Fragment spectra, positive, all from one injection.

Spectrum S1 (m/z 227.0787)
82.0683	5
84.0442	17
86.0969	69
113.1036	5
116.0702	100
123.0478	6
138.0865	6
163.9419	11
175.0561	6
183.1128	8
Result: Ion formula probably C11H12N2NaO2+. This ion alone may not settle the call. Confidence 0.73. It comes off at 2.0 min.
Peak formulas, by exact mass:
  84.0442 C4H6NO+
  116.0702 C5H10NO2+

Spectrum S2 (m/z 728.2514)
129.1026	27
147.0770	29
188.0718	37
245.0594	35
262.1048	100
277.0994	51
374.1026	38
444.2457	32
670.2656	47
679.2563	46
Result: Fragments with one fitting formula: 129.1026 C6H13N2O+. It comes off at 2.0 min.

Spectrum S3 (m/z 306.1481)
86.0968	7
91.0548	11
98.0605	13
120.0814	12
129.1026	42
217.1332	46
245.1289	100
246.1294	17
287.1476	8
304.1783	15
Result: Ion formula probably C12H24N3O4S+. This scan alone may not settle the call. It comes off at 2.0 min.

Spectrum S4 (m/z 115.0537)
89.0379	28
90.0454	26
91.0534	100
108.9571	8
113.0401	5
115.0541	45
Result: Ion formula probably C9H7+. This scan alone may not settle the call. It comes off at 2.0 min.

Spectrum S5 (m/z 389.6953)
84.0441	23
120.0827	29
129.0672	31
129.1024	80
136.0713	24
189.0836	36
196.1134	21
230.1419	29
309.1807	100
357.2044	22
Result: Fragments with one fitting formula: 129.1024 C6H13N2O+, 84.0441 C4H6NO+. It comes off at 2.1 min.

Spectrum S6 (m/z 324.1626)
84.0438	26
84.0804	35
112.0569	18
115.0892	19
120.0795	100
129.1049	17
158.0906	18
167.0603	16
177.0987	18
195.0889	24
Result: Fragments with one fitting formula: 84.0804 C5H10N+, 84.0438 C4H6NO+. It comes off at 2.1 min.

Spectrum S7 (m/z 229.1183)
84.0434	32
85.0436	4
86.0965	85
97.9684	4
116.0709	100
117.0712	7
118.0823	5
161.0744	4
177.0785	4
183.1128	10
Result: Likely formula C10H16N2O4 ([M+H]+, ion C10H17N2O4+). Confidence 0.76. It comes off at 2.1 min.
Peak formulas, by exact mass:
  86.0965 C5H12N+
  116.0709 C5H10NO2+
  183.1128 C9H15N2O2+ (CH2O2 lost)

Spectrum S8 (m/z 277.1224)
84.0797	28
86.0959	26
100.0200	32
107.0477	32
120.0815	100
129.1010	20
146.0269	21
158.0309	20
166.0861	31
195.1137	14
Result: Fragments with one fitting formula: 120.0815 C8H10N+, 86.0959 C5H12N+. It comes off at 2.1 min.

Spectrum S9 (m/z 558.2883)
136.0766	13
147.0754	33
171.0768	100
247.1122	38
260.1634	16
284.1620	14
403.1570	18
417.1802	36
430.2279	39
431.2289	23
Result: Likely formula C23H39N7O9 ([M+H]+, ion C23H40N7O9+). This scan alone may not settle the call. Confidence 0.87. It comes off at 2.1 min.
Peak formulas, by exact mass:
  136.0766 C8H10NO+
  171.0768 C7H11N2O3+
  247.1122 C18H15O+
  403.1570 C14H23N6O8+

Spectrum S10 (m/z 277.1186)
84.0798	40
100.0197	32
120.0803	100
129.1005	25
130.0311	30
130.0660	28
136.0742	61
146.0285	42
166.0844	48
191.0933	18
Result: Ion formula probably C14H17N2O4+. It comes off at 2.1 min.

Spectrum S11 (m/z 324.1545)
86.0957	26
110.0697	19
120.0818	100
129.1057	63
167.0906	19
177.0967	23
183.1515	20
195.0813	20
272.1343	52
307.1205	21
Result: Fragments with one fitting formula: 86.0957 C5H12N+. It comes off at 2.1 min.

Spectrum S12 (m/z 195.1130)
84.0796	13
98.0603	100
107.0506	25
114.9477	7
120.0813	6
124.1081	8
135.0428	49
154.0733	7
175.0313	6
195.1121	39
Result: The ion is C10H15N2O2+. This scan alone may not settle the call. Confidence 0.96. It comes off at 2.1 min.
Peak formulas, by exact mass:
  98.0603 C5H8NO+ (C5H7NO lost)
  120.0813 C8H10N+ (C2H5NO2 lost)
  195.1121 precursor

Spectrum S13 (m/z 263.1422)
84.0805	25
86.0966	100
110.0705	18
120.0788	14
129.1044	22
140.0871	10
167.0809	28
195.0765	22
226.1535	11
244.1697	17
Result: Likely formula C11H22N2O3S ([M+H]+, ion C11H23N2O3S+). Class: Carboxylic acids and derivatives. Confidence 0.81. It comes off at 2.2 min.
Peak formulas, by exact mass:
  84.0805 C5H10N+
  86.0966 C5H12N+
  167.0809 C8H11N2O2+ (C3H12OS lost)

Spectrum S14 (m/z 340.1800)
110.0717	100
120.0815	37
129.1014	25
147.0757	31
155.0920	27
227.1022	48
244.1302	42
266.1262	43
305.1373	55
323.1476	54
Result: Fragments with one fitting formula: 155.0920 C6H11N4O+, 147.0757 C5H11N2O3+, 120.0815 C8H10N+. It comes off at 2.2 min.

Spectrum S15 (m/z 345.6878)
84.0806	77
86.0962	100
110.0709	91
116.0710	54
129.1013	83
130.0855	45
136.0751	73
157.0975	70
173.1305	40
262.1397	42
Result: Fragments with one fitting formula: 116.0710 C5H10NO2+, 110.0709 C5H8N3+, 86.0962 C5H12N+, 84.0806 C5H10N+. It comes off at 2.2 min.

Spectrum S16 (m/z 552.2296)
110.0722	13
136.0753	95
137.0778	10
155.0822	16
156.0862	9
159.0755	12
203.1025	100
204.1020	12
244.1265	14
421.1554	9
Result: Likely formula C24H33N5O10 ([M+H]+, ion C24H34N5O10+). Class: Polypeptides. This scan alone may not settle the call. Confidence 0.92. It comes off at 2.2 min.
Peak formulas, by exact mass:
  136.0753 C8H10NO+
  155.0822 C7H11N2O2+
  203.1025 C8H15N2O4+
  204.1020 C12H14NO2+
  244.1265 C5H18N5O6+
  421.1554 C15H25N4O10+
Candidates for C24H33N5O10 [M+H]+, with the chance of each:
  CC(NC(=O)C(N)CC(=O)O)C(=O)NC(Cc1ccc(O)cc1)C(=O)N1CCCC1C(=O)NC(CO)C(=O)O 0.49
  something else 0.51

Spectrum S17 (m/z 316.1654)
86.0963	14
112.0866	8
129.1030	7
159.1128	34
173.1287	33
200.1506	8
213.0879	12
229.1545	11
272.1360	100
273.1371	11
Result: Fragments with one fitting formula: 129.1030 C6H13N2O+, 112.0866 C5H10N3+, 86.0963 C5H12N+. It comes off at 2.4 min.

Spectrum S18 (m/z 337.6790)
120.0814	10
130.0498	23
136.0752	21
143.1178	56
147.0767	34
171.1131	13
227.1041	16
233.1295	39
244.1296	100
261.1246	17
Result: Fragments with one fitting formula: 130.0498 C5H8NO3+, 120.0814 C8H10N+. It comes off at 2.4 min.

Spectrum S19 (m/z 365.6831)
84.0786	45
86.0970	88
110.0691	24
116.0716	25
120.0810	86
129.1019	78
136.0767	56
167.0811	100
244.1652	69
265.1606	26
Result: Fragments with one fitting formula: 120.0810 C8H10N+, 86.0970 C5H12N+. It comes off at 2.4 min.

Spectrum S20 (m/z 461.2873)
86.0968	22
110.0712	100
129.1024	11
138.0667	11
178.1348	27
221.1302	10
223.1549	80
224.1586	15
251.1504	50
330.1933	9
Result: Fragments with one fitting formula: 129.1024 C6H13N2O+, 86.0968 C5H12N+. It comes off at 2.5 min.

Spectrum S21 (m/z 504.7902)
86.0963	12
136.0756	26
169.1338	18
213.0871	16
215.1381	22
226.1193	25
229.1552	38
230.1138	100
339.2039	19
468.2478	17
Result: Fragments with one fitting formula: 169.1338 C9H17N2O+, 86.0963 C5H12N+. It comes off at 2.7 min.

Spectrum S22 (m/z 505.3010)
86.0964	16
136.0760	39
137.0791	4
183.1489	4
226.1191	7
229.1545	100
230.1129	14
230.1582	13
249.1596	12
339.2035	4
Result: Likely formula C26H40N4O6 ([M+H]+, ion C26H41N4O6+). Confidence 0.89. It comes off at 2.7 min.
Peak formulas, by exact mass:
  86.0964 C5H12N+
  136.0760 C8H10NO+
  226.1191 C10H16N3O3+
  229.1545 C11H21N2O3+
  230.1129 C9H16N3O4+
  249.1596 C14H21N2O2+

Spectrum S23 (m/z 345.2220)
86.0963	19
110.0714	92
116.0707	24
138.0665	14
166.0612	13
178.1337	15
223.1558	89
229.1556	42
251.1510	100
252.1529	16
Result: Reads as magnesium adduct ion (MgC13H34N2O5Na+). Confidence 0.51. It comes off at 2.7 min.

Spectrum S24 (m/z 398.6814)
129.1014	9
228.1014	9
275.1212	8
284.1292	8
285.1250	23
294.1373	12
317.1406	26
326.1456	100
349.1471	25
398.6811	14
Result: No confident match or formula. It comes off at 2.8 min.

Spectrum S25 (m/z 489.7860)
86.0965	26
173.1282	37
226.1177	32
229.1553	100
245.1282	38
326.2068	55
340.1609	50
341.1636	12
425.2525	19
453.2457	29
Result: Fragments with one fitting formula: 86.0965 C5H12N+. It comes off at 2.8 min.

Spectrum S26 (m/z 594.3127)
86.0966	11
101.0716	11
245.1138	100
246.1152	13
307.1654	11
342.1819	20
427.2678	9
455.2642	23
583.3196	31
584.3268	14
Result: Fragments with one fitting formula: 101.0716 C4H9N2O+, 86.0966 C5H12N+. It comes off at 2.8 min.

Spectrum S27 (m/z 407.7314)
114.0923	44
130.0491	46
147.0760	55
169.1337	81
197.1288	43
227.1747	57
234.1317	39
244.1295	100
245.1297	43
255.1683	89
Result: Fragments with one fitting formula: 147.0760 C5H11N2O3+, 130.0491 C5H8NO3+, 114.0923 C6H12NO+. It comes off at 2.8 min.

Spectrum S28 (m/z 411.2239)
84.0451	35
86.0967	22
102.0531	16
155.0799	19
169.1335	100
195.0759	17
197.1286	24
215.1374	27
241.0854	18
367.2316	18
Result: Ion formula probably C19H31N4O6+. This scan alone may not settle the call. Confidence 0.77. It comes off at 2.9 min.
Peak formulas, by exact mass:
  84.0451 C4H6NO+
  86.0967 C5H12N+
  169.1335 C9H17N2O+
  195.0759 C9H11N2O3+
  197.1286 C10H17N2O2+

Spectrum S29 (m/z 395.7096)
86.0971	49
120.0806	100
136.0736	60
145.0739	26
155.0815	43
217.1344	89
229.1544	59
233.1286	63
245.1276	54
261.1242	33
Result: Fragments with one fitting formula: 120.0806 C8H10N+, 86.0971 C5H12N+. It comes off at 3.0 min.

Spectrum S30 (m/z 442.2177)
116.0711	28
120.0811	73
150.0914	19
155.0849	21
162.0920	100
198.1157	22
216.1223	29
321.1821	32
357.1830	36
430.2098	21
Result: Fragments with one fitting formula: 155.0849 C12H11+, 120.0811 C8H10N+, 116.0711 C5H10NO2+. It comes off at 3.0 min.

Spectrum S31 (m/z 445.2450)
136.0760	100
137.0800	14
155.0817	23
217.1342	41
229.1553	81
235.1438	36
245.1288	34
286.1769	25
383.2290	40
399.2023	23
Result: Candidate ion formulas, none certain: C23H33N4O5+ (86% of fragment height). Mass differences fit C2H6O to 399.2023. Fragments with one fitting formula: 136.0760 C8H10NO+. It comes off at 3.1 min.

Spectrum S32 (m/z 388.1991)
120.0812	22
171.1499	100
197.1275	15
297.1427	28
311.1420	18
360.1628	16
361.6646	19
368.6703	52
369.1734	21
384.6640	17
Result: Fragments with one fitting formula: 171.1499 C9H19N2O+, 120.0812 C8H10N+. It comes off at 3.1 min.

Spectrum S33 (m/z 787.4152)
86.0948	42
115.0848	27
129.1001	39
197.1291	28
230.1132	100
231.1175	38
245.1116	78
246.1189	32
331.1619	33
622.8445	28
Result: No confident match or formula. It comes off at 3.2 min.

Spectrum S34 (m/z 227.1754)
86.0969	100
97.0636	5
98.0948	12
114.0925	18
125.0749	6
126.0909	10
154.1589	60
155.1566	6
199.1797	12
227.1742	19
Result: The ion is C12H23N2O2+. This scan alone may not settle the call. Confidence 0.97. It comes off at 3.2 min.
Peak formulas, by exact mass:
  86.0969 C5H12N+
  126.0909 C7H12NO+
  154.1589 C10H20N+ (C2H3NO2 lost)
  199.1797 C11H23N2O+ (CO lost)
  227.1742 precursor

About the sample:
Organism: Lactobacillus gasseri
Acquired on: maXis
Study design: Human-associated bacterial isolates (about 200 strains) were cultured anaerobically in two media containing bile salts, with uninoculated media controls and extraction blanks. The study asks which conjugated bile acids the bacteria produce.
Sample metadata: material: bacterial culture; method: polar C18 reverse phase, positive ESI, maXis Q-ToF; time: 72 h anaerobic incubation; medium: reinforced clostridial medium with bile salts; strain: Lactobacillus gasseri EX336960VC06; extract: methanol
Title: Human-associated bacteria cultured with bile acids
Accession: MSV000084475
